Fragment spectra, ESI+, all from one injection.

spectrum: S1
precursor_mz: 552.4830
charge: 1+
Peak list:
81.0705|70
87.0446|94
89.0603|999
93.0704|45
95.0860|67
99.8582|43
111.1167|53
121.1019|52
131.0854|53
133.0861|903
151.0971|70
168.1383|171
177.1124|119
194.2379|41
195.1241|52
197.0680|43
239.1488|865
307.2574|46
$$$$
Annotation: Peaks explained: 239.1488 C10H23O6+, 168.1383 C10H18NO+, 151.0971 C6H15O4+, 95.0860 C7H11+, 87.0446 C4H7O2+, 81.0705 C6H9+. Tentative composition C30H66NO7+. Estimated probability 0.58. RT = 11.9 min.
Possible structures for C30H62O7 [M+NH4]+ (probability): 25% CCCCCCCCCCCCCCCCCCOCCOCCOCCOCCOCCOCCO; 16% CCCCCCCCCCCCCCCCCCC(O)COCCOCCOCCOCCOCCO; 59% not listed

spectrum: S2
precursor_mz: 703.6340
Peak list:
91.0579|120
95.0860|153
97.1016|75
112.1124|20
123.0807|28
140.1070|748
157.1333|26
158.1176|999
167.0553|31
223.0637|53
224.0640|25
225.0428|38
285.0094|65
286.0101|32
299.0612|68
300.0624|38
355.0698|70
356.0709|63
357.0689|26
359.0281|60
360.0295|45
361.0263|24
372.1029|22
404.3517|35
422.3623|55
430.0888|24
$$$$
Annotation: Small ions: 158.1176 C8H16NO2+, 140.1070 C8H14NO+, 97.1016 C7H13+, 95.0860 C7H11+. Tentative formulas, best first: C44H83N2O4+ (score 0.74, explains 63%). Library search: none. RT = 11.8 min

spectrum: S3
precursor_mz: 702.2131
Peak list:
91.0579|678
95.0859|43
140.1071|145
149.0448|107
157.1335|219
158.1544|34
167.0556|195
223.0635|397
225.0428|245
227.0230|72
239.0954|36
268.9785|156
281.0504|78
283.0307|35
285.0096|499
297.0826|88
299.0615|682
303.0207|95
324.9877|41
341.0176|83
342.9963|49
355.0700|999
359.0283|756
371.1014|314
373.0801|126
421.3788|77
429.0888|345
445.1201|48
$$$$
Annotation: Likely siloxane background ion. Estimated probability 0.95. RT = 11.8 min

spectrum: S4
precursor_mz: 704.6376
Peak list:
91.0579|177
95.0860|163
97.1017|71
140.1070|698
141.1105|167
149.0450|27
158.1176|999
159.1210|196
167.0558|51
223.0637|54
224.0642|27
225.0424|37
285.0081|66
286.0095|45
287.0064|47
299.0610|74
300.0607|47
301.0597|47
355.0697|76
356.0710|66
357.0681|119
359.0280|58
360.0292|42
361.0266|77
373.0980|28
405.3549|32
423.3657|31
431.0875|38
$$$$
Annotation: Small ions: 158.1176 C8H16NO2+, 140.1070 C8H14NO+, 97.1017 C7H13+, 95.0860 C7H11+. Tentative formulas, best first: C41H86NO7+ (score 0.15, explains 56%). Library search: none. RT = 11.8 min

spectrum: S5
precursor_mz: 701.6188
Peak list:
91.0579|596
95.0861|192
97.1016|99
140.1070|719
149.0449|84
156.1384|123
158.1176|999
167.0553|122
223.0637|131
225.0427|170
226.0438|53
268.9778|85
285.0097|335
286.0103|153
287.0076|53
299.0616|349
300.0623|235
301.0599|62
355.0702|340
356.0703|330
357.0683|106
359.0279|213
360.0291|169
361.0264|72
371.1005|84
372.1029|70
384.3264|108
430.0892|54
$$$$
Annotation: Main product ions: 158.1176 C8H16NO2+, 140.1070 C8H14NO+. Tentative composition C44H81N2O4+. RT = 12.2 min

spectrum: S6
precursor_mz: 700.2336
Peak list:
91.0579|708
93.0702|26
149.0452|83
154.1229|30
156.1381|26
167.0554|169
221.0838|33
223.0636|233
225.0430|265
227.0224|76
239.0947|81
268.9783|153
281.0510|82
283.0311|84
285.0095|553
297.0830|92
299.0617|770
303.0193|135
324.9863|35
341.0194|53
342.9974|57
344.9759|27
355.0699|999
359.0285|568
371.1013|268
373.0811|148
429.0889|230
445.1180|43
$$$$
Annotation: Likely siloxane background ion. Estimated probability 0.95. RT = 12.2 min

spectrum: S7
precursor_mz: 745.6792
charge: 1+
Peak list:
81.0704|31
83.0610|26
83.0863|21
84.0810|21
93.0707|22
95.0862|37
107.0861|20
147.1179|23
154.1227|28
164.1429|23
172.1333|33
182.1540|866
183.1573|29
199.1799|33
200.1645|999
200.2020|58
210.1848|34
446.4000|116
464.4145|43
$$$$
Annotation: Tentative formulas, best first: C47H89N2O4+ (score 0.21, explains 77%). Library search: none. RT = 12.3 min

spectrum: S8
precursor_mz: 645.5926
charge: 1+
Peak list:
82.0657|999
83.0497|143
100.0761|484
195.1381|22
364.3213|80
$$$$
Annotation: Fragment formulas: 100.0761 C5H10NO+, 82.0657 C5H8N+. Tentative composition C41H77N2O3+. Estimated probability 0.57. RT = 12.2 min.
Possible structures for C41H76N2O3 [M+H]+ (probability): 14% CCCCCCCCC=CCCCCCCCC(=O)NC(CCC(C)=O)NC(=O)CCCCCCCC=CCCCCCCCC (in silico); 86% not listed

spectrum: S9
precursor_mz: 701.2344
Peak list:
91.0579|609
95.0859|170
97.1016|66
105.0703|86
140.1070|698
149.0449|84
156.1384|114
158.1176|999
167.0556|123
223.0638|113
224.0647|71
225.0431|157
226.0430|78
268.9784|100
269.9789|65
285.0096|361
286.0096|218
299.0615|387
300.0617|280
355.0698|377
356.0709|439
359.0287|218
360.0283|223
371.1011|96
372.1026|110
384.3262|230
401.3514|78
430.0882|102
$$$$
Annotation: Small ions: 156.1384 C9H18NO+, 149.0449 C5H9O5+, 140.1070 C8H14NO+, 105.0703 C8H9+, 97.1016 C7H13+, 95.0859 C7H11+. Formula: undetermined. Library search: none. RT = 12.2 min

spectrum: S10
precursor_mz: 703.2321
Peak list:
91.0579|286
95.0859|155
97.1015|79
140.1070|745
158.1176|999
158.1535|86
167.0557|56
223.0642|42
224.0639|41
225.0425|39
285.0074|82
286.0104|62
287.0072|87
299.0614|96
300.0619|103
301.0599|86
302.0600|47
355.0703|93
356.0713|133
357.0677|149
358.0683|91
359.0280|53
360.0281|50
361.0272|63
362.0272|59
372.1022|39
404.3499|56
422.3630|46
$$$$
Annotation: Small ions: 158.1176 C8H16NO2+, 140.1070 C8H14NO+, 97.1015 C7H13+, 95.0859 C7H11+. Formula: undetermined. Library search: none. RT = 12.3 min

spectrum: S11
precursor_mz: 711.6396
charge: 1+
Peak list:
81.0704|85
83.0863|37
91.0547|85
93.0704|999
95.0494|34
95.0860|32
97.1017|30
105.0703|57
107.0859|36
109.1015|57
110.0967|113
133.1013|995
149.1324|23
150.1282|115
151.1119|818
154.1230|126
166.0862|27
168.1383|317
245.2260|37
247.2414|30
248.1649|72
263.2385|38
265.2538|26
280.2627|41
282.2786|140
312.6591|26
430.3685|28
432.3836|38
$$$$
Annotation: Tentative formulas, best first: C46H83N2O3+ (score 0.79, explains 90%). Top candidate: [M+H]+ of C46H82N2O3. Assuming C46H83N2O3+: peaks explained: 168.1383 C10H18NO+, 154.1230 C9H16NO+, 151.1119 C10H15O+, 150.1282 C10H16N+, 133.1013 C10H13+, 93.0704 C7H9+. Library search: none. RT = 12.0 min

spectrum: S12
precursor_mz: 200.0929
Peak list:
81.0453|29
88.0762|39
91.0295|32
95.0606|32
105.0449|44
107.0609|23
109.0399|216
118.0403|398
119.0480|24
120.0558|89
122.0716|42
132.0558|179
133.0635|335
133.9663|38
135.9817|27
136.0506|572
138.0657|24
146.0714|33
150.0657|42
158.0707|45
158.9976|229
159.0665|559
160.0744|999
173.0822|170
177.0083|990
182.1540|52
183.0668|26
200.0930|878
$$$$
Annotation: Precursor loses HCN to 173.0822. Composition C10H10N5+; not identified further. This scan alone may not settle the call. Estimated probability 0.91. RT = 12.3 min

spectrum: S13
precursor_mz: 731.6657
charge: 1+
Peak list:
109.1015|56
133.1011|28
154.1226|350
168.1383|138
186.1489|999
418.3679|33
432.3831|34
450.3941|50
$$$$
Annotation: Tentative formulas, best first: C46H87N2O4+ (score 0.59, explains 85%). Assuming C46H87N2O4+: main product ions: 186.1489 C10H20NO2+, 168.1383 C10H18NO+, 154.1226 C9H16NO+, 109.1015 C8H13+. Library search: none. RT = 11.9 min

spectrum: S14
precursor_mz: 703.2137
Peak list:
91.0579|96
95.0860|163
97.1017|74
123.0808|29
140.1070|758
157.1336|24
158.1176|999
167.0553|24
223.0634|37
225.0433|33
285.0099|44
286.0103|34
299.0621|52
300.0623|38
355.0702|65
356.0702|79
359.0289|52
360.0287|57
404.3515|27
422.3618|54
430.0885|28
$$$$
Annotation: Likely siloxane background ion. This scan alone may not settle the call. Estimated probability 0.93. RT = 11.8 min

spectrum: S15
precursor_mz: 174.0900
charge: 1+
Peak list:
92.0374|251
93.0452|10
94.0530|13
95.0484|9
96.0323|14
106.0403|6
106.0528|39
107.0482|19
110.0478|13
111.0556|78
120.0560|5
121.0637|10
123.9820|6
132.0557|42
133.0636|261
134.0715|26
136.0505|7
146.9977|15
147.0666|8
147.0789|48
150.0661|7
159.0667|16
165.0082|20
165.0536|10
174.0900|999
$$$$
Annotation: Precursor loses HCN to 147.0789. Small ions: 159.0667 C8H7N4+, 134.0715 C7H8N3+, 132.0557 C7H6N3+. Formula: undetermined. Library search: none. RT = 12.1 min

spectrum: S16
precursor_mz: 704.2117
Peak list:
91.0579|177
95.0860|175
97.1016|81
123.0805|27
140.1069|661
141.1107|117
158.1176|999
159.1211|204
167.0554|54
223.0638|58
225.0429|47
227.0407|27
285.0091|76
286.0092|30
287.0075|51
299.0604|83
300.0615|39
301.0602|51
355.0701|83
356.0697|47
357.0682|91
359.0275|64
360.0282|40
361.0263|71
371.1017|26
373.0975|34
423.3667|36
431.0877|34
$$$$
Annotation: Small ions: 97.1016 C7H13+, 95.0860 C7H11+. Formula: undetermined. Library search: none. RT = 11.8 min

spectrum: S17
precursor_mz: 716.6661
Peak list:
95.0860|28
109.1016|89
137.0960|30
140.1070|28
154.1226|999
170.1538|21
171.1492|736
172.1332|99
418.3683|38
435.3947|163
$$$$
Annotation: Small ions: 109.1016 C8H13+. Tentative formulas, best first: C45H86N3O3+ (score 0.34, explains 94%). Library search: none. RT = 12.1 min

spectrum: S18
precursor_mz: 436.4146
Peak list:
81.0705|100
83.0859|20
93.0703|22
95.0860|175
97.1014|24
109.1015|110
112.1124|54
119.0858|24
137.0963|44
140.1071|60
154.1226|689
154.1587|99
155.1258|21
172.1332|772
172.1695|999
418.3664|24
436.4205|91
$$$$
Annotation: Main product ions: 172.1695 C10H22NO+, 172.1332 C9H18NO2+, 154.1226 C9H16NO+, 109.1015 C8H13+, 95.0860 C7H11+, 81.0705 C6H9+. A weak lead: NAE 26:2, C28H53NO2, [M+H]+. Estimated probability 0.53. RT = 11.8 min

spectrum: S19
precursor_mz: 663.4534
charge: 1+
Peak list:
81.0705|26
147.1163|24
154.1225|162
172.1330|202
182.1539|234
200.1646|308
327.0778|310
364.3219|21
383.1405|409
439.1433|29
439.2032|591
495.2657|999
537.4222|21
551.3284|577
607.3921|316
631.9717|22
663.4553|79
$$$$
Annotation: Precursor loses C4H8 to 607.3921. Fragments: 551.3284 C34H48O4P+, 495.2657 C30H40O4P+, 439.2032 C26H32O4P+, 383.1405 C22H24O4P+. Tentatively Tris(2,4-di-tert-butylphenyl)phosphate, CC(C)(C)c1ccc(OP(=O)(Oc2ccc(C(C)(C)C)cc2C(C)(C)C)Oc2ccc(C(C)(C)C)cc2C(C)(C)C)c(C(C)(C)C)c1 (C42H63O4P, [M+H]+). Likely class: Organic phosphoric acids and derivatives. Estimated probability 0.52. RT = 12.1 min.
Possible structures for C42H63O4P [M+H]+ (probability): 52% Tris(2,4-di-tert-butylphenyl)phosphate, CC(C)(C)c1ccc(OP(=O)(Oc2ccc(C(C)(C)C)cc2C(C)(C)C)Oc2ccc(C(C)(C)C)cc2C(C)(C)C)c(C(C)(C)C)c1; 48% not listed

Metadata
Source given for the study: environmental samples
Acquired on: Q Exactive
Preparation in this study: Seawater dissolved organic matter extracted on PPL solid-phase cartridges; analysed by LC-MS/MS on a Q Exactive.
Run details: setting: coastal survey (MBHUI); material: seawater dissolved organic matter (PPL extract); extract: PPL solid phase extraction
Title: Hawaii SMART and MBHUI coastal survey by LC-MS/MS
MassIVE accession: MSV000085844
